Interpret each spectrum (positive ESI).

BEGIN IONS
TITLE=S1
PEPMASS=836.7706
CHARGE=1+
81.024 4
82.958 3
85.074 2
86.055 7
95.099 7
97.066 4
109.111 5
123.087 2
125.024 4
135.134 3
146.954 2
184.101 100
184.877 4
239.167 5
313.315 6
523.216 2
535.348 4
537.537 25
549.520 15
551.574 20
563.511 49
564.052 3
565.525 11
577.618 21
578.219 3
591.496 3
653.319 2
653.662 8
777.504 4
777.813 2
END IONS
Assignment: Tentative composition C52H102NO6+. RT 2585 s.

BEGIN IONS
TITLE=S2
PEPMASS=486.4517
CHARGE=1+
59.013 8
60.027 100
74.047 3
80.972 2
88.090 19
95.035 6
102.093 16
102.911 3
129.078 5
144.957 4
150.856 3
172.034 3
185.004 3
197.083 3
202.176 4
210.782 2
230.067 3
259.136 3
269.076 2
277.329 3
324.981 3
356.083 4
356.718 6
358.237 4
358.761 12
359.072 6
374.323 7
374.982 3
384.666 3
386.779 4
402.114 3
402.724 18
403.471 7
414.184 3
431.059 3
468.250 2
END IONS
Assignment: Unknown. RT 2584 s.

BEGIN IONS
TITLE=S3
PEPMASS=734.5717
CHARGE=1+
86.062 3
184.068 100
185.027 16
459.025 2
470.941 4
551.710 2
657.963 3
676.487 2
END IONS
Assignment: Tentative composition C40H81NO8P+. Some main peaks are unassigned, so the spectrum may be mixed. RT 2585 s.

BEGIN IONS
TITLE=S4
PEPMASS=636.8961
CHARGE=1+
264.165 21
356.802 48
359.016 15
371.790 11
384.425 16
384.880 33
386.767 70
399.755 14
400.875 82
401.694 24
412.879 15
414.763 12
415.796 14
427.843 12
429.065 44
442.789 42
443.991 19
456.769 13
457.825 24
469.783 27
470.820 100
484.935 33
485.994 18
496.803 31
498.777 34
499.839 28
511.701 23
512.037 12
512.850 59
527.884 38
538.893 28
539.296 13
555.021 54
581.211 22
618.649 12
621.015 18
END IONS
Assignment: Reads as inorganic or metal-containing ion. RT 2584 s.

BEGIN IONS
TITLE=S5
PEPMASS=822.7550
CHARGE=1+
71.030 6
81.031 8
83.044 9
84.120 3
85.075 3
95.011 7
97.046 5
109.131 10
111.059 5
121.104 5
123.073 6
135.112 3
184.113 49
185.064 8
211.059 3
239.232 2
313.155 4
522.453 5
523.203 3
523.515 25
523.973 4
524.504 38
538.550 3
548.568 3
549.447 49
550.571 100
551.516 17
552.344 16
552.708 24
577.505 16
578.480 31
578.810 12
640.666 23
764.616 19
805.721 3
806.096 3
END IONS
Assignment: Tentative composition C51H100NO6+. RT 2584 s.

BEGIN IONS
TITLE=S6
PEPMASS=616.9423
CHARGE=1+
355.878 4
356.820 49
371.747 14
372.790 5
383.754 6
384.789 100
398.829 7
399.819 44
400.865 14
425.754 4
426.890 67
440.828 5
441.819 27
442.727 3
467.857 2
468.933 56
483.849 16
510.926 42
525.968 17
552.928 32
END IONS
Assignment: Reads as inorganic or metal-containing ion. RT 2585 s.

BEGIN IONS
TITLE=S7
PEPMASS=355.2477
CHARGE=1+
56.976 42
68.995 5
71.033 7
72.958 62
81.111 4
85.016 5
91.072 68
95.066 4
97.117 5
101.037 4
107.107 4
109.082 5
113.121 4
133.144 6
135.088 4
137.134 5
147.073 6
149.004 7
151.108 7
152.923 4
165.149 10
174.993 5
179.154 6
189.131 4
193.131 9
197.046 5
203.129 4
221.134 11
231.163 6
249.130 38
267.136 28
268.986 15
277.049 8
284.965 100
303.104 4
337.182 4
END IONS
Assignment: Reads as siloxane background ion. This scan alone may not settle the call. RT 2584 s.

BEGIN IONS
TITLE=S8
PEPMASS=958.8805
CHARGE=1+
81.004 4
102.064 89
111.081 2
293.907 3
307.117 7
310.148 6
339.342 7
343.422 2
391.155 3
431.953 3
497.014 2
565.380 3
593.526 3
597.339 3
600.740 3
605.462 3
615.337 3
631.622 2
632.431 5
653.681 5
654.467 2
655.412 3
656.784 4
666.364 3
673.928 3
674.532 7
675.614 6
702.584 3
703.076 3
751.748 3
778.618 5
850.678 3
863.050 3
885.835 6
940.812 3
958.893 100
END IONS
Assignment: Tentative composition C61H116NO6+. RT 2585 s.

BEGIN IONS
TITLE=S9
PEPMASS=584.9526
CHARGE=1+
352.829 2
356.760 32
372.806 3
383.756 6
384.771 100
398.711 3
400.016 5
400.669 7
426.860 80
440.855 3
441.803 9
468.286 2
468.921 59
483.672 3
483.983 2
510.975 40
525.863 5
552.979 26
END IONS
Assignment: Reads as inorganic or metal-containing ion. RT 2585 s.

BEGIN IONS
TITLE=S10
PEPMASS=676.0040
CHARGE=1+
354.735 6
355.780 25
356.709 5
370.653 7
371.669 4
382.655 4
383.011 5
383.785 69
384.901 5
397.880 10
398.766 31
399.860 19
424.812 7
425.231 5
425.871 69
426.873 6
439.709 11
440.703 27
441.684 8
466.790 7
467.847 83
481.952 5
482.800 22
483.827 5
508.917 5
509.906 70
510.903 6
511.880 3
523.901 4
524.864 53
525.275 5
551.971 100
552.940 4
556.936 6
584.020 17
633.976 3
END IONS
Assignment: Reads as inorganic or metal-containing ion. RT 2584 s.

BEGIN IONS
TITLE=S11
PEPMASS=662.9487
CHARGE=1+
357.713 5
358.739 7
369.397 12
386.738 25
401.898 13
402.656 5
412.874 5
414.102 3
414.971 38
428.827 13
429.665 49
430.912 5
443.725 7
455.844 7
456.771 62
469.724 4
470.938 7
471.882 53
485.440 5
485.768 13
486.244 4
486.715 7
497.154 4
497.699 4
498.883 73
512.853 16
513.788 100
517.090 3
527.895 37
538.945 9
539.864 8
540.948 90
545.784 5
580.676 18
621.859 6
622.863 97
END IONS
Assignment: Reads as inorganic or metal-containing ion. RT 2585 s.

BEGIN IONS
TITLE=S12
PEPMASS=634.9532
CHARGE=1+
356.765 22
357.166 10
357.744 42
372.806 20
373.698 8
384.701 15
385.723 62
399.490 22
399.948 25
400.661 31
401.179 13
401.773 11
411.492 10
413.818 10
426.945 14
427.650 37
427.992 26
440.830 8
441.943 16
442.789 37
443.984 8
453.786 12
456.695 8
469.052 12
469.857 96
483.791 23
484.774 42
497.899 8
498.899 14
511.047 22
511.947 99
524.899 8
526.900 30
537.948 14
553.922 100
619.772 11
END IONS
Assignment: Reads as inorganic or metal-containing ion. RT 2585 s.

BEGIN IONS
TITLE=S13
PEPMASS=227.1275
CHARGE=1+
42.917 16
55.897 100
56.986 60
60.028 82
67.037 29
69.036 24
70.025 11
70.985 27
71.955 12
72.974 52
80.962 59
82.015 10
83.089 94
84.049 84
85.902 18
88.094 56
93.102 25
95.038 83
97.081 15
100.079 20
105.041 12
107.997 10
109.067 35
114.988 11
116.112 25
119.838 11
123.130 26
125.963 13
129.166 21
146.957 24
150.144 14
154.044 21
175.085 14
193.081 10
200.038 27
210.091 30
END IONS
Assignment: Ion formula C12H19O4+; adduct and structure open. This scan alone may not settle the call. Some main peaks are unassigned, so the spectrum may be mixed. RT 2584 s.

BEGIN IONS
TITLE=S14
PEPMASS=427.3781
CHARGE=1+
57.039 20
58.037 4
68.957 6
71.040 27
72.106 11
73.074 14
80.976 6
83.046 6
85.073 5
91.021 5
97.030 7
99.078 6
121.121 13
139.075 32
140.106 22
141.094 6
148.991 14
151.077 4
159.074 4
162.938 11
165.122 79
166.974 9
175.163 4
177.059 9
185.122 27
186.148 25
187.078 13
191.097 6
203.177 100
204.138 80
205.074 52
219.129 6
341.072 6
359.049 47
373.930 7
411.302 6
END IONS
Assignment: Tentative composition C26H51O4+. This scan alone may not settle the call. Some main peaks are unassigned, so the spectrum may be mixed. RT 2584 s.

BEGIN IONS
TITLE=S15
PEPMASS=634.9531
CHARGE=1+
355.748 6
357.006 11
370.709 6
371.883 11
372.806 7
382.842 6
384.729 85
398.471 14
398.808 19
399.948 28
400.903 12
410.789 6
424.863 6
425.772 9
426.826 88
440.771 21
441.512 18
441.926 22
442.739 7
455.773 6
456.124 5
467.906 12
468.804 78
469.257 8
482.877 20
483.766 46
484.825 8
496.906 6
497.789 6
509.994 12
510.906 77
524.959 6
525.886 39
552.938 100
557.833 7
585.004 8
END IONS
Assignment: Reads as inorganic or metal-containing ion. RT 2584 s.

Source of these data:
Source: Homo sapiens
Instrument: Orbitrap Eclipse
Method: MS/MS in quadrupole linear ion trap
Material: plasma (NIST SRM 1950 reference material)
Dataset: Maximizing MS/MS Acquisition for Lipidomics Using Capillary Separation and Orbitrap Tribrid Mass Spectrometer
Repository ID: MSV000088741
